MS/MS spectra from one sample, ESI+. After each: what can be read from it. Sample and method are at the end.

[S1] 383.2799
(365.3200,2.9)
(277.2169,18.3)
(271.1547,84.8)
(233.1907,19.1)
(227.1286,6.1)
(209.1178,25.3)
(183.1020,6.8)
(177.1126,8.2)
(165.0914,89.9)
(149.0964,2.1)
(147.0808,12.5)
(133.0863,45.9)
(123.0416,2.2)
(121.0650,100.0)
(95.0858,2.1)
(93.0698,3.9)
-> Likely Triton X-45(n=4), CC(C)(C)CC(C)(C)c1ccc(OCCOCCOCCOCCO)cc1 (C22H38O5, [M+H]+). Class: Benzene and substituted derivatives. Elutes at 6.3 min.
Fragment ions: m/z 121.0650 C8H9O+ | m/z 147.0808 C10H11O+ | m/z 165.0914 C10H13O2+ | m/z 183.1020 C10H15O3+ | m/z 209.1178 C12H17O3+ | m/z 227.1286 C12H19O4+ | m/z 233.1907 C16H25O+ (piece *CCOc1ccc(C(C)(C)CC(C)(C)C)cc1) | m/z 271.1547 C14H23O5+ (piece *c1ccc(OCCOCCOCCOCCO)cc1) | m/z 277.2169 C18H29O2+ (piece *CCOCCOc1ccc(C(C)(C)CC(C)(C)C)cc1)
Possible structures for C22H38O5 [M+H]+ (probability): Triton X-45(n=4), CC(C)(C)CC(C)(C)c1ccc(OCCOCCOCCOCCO)cc1 (0.75) | something else (0.25)

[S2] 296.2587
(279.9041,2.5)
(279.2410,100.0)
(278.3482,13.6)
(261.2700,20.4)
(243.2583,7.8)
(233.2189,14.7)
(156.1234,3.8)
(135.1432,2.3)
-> Tentative composition C18H34NO2+. Some main peaks are unassigned, so the spectrum may be mixed. Elutes at 6.4 min.

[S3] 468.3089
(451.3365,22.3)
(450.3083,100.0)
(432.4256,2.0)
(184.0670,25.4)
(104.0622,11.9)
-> Tentative composition C22H47NO7P+. Some main peaks are unassigned, so the spectrum may be mixed. Elutes at 6.4 min.

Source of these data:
Organism: Homo sapiens
Mass spectrometer: LTQ Velos ETD
Study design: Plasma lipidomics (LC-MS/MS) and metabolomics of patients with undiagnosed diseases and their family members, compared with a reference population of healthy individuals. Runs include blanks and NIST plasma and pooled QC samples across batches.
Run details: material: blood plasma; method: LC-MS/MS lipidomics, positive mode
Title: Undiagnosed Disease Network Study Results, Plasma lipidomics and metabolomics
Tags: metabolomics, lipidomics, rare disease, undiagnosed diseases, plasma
